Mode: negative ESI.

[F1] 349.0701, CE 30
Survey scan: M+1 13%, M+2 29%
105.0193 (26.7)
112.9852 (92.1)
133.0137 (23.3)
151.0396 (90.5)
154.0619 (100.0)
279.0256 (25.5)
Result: Not annotated. Elutes at 0.8 min.

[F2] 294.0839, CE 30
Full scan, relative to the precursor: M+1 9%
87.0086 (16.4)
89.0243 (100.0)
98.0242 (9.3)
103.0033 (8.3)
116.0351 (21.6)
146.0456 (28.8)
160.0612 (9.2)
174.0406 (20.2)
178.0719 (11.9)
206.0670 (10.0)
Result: Likely formula C10H17NO9 ([M-H]-, ion C10H16NO9-). (p = 0.80). Elutes at 0.7 min.
Fragment ions: 87.0086 C3H3O3-; 89.0243 C3H5O3-; 98.0242 C4H4NO2-; 103.0033 C3H3O4-; 116.0351 C4H6NO3-; 146.0456 C5H8NO4-; 160.0612 C6H10NO4-; 174.0406 C6H8NO5-; 178.0719 C6H12NO5-; 206.0670 C7H12NO6-

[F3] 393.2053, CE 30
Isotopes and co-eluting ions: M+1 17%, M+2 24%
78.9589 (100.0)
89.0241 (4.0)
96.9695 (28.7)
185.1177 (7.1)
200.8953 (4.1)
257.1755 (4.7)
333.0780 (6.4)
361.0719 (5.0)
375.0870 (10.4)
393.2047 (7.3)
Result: Likely formula C18H35O7P ([M-H]-, ion C18H34O7P-). This scan alone may not settle the call. (p = 0.89). Elutes at 0.9 min.
Fragment ions: 78.9589 O3P-; 89.0241 C3H5O3-; 96.9695 H2O4P-; 185.1177 C10H17O3-; 257.1755 C14H25O4-; 393.2047 C18H34O7P- precursor

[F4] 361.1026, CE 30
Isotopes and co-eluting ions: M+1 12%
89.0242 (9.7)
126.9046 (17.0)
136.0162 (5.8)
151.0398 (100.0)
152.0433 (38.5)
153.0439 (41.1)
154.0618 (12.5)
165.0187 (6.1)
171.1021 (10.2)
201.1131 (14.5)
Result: Not annotated. Elutes at 0.8 min.

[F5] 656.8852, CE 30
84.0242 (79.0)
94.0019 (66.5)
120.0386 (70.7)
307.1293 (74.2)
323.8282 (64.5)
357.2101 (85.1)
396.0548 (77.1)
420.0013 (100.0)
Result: Likely inorganic or metal-containing ion. This scan alone may not settle the call. (p = 0.78). Elutes at 0.5 min.

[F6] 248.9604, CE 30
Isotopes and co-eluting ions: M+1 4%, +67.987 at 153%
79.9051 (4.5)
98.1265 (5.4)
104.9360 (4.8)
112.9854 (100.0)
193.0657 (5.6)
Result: Likely inorganic or metal-containing ion. (p = 0.65). Elutes at 0.5 min.

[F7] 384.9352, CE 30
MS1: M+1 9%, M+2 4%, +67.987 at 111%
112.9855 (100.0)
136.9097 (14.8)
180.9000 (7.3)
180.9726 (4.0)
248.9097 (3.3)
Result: Probably not a sample metabolite as such: salt cluster ion, C6O6F9Na2-. (p = 0.94). Elutes at 0.5 min.

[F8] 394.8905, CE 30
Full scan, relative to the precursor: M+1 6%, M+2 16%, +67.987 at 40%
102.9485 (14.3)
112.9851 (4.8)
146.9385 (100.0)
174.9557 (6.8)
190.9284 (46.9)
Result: Likely inorganic or metal-containing ion. (p = 0.80). Elutes at 0.5 min.

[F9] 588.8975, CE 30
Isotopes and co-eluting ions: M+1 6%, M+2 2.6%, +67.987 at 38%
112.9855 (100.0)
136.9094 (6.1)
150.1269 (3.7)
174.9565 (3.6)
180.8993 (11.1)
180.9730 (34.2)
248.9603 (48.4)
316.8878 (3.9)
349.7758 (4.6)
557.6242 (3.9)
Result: Likely inorganic or metal-containing ion. (p = 0.80). Elutes at 0.5 min.

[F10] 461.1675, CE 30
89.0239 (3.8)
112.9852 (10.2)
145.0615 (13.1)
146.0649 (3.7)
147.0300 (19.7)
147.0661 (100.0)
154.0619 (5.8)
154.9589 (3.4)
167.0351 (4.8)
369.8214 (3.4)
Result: [M+HCOO]- of C19H28O10; a weak lead is CCC(C)(O)C(O)C(=O)OCc1ccc(OC2OC(CO)C(O)C(O)C2O)cc1 or something close to it. (p = 0.51) The spectrum may be mixed. Elutes at 0.8 min.
Chance of each structure for C19H28O10 [M+HCOO]-: CCC(C)(O)C(O)C(=O)OCc1ccc(OC2OC(CO)C(O)C(O)C2O)cc1 (19%); other (81%)
Fragment ions: 147.0300 C5H7O5-; 147.0661 C6H11O4-; 167.0351 C8H7O4-

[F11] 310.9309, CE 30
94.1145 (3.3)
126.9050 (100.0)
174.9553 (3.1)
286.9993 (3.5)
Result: Likely inorganic or metal-containing ion. (p = 0.65) The spectrum may be mixed. Elutes at 0.5 min.

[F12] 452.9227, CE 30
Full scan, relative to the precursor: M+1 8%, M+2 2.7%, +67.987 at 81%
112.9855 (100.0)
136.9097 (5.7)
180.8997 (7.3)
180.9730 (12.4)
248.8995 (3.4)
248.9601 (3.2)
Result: Likely inorganic or metal-containing ion. (p = 0.80). Elutes at 0.5 min.

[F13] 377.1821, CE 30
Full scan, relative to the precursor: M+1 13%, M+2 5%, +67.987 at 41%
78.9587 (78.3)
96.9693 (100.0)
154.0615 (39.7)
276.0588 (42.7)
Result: The ion is C17H29O9-. This scan alone may not settle the call. Much of the strong signal is not assigned to this ion. Elutes at 0.9 min.

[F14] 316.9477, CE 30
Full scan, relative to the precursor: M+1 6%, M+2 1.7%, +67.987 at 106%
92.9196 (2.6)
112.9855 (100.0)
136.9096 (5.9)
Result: Likely inorganic or metal-containing ion. (p = 0.80). Elutes at 0.5 min.

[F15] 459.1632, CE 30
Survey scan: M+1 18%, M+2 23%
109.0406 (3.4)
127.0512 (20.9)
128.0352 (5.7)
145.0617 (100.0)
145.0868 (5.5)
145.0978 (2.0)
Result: Tentative formulas, best first: C19H27N2O11- 0.48; C20H31N2O6S2- 0.11. Elutes at 0.8 min.

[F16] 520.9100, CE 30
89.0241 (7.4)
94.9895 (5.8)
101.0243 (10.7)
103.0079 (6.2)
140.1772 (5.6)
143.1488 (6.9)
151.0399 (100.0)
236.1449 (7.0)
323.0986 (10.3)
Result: Likely inorganic or metal-containing ion. This scan alone may not settle the call. (p = 0.78) The spectrum may be mixed. Elutes at 0.5 min.

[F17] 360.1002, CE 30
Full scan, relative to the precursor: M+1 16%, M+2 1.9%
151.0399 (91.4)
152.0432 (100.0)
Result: The ion is C15H19O10-. What was isolated is the M+1 isotope of that ion. Elutes at 0.8 min.

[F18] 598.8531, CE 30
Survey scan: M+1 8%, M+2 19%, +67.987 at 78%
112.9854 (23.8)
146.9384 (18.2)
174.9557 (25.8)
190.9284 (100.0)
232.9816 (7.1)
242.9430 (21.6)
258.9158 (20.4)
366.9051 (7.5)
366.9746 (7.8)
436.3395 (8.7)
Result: Likely inorganic or metal-containing ion. (p = 0.80). Elutes at 0.5 min.

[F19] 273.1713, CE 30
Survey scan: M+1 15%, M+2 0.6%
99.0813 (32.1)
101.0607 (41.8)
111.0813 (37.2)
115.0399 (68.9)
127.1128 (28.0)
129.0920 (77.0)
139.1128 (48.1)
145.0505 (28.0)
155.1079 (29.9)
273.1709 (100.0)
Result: A weak lead: FA 14:1;O3, C14H26O5, [M-H]-. (p = 0.51). Elutes at 0.8 min.
Fragment ions: 99.0813 C6H11O-; 101.0607 C5H9O2-; 111.0813 C7H11O-; 115.0399 C5H7O3-; 127.1128 C8H15O-; 129.0920 C7H13O2-; 139.1128 C9H15O-; 145.0505 C6H9O4-; 155.1079 C9H15O2-; 273.1709 C14H25O5- precursor

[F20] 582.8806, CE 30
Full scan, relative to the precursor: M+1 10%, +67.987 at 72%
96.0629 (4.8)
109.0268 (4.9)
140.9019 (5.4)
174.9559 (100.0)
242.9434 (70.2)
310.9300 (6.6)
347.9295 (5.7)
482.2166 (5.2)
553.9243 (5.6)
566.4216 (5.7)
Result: Likely inorganic or metal-containing ion. (p = 0.80). Elutes at 0.5 min.

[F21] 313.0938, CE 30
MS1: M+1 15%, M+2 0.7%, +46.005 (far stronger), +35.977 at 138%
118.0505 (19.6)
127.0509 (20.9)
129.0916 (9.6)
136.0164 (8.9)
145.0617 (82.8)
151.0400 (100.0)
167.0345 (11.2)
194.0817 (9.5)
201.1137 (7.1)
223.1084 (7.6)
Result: The ion is C14H17O8-. This ion alone may not settle the call. Elutes at 0.7 min.

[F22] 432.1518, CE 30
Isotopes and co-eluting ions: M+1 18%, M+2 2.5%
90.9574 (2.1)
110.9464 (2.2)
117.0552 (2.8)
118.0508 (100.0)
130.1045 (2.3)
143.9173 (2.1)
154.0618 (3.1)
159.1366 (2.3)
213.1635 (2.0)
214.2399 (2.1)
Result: Tentative formulas, best first: C21H27N3O3PS- 0.14. Elutes at 0.9 min.

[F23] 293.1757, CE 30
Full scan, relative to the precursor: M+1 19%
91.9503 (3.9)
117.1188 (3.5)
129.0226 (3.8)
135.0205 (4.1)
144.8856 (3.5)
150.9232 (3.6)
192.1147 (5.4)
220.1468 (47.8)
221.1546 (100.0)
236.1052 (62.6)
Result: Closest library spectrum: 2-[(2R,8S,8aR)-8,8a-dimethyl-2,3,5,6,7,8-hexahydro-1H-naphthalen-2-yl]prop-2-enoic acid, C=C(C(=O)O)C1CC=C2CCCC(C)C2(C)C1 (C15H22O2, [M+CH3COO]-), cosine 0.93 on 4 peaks; too weak to name it. Tentative formulas, best first: C17H25O4- 0.80. Elutes at 0.5 min.

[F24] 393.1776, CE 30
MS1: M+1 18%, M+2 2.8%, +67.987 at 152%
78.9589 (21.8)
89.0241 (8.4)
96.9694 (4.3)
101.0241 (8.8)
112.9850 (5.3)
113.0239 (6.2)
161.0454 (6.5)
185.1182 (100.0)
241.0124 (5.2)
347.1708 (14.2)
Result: Ion formula probably C17H29O10-. (p = 0.51). Elutes at 0.7 min.
Fragment ions: 89.0241 C3H5O3-; 101.0241 C4H5O3-; 113.0239 C5H5O3-; 161.0454 C6H9O5-; 185.1182 C10H17O3-; 347.1708 C16H27O8-

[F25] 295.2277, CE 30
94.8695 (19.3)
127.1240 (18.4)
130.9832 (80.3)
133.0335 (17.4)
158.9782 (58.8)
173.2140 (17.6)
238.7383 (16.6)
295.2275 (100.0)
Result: The ion is C18H31O3-. This scan alone may not settle the call. Much of the strong signal is not assigned to this ion. The spectrum may be mixed. Elutes at 0.5 min.

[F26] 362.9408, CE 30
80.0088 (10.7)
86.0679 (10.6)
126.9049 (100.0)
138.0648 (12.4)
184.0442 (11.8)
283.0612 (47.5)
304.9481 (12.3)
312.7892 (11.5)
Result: Likely inorganic or metal-containing ion. This scan alone may not settle the call. (p = 0.78) The spectrum may be mixed. Elutes at 0.5 min.

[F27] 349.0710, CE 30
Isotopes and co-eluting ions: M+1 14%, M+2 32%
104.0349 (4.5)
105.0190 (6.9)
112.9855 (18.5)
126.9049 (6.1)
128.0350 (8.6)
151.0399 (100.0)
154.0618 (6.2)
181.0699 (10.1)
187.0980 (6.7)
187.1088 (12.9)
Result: Likely formula C14H18O8 ([M+Cl]-, ion C14H18ClO8-). This scan alone may not settle the call. (p = 0.78). Elutes at 0.7 min.
Chance of each structure for C14H18O8 [M+Cl]-: COC(=O)c1ccc(OC2OC(CO)C(O)C(O)C2O)cc1 (35%); COC(=O)c1cccc(OC2OC(CO)C(O)C(O)C2O)c1 (4%); other (61%)
Fragment ions: 105.0190 C3H5O4-; 151.0399 C8H7O3-; 187.0980 C9H15O4-

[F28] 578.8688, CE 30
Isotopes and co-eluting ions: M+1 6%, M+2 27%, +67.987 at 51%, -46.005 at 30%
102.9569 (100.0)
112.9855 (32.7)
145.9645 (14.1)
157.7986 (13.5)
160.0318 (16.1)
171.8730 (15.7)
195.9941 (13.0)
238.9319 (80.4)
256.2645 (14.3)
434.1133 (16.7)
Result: Likely inorganic or metal-containing ion. This scan alone may not settle the call. (p = 0.78). Elutes at 0.5 min.

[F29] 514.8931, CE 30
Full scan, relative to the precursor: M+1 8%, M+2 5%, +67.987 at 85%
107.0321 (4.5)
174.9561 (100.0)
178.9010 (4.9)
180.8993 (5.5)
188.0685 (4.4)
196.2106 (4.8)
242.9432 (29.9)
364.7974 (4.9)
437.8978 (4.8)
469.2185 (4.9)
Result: Likely inorganic or metal-containing ion. (p = 0.65). Elutes at 0.5 min.

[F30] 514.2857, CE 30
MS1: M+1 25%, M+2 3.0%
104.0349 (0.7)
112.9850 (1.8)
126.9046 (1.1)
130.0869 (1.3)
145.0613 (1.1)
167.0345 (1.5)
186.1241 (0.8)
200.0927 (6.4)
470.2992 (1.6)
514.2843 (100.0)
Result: No confident match or formula. Elutes at 0.7 min.

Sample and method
Sample origin: Helicoverpa armigera
MS platform: Thermo Fusion Tribrid Orbitrap
Method: negative mode
Time: early response (0.5-6 h)
Treatment: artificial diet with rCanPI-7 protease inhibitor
Material: whole larvae
Medium: artificial diet
Run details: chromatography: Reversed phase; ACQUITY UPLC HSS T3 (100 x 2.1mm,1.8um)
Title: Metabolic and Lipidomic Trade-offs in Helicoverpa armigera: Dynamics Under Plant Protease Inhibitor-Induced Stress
